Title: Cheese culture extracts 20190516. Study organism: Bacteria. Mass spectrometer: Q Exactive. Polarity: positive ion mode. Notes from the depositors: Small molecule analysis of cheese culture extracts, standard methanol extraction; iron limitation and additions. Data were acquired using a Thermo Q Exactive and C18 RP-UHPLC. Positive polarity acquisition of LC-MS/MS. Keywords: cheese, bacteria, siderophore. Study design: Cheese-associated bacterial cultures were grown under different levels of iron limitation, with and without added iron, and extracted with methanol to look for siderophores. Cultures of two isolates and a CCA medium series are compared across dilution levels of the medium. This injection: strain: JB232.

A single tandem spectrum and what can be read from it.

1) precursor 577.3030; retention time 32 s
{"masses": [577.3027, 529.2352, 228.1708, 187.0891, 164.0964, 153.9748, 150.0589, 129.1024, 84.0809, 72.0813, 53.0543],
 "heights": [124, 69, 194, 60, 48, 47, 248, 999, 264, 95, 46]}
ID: By mass alone: 129.1024 C6H13N2O+, 84.0809 C5H10N+, 72.0813 C4H10N+. Often a marker: 84.0809 (lysine or pipecolate immonium); isomers are possible. No confident formula. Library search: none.
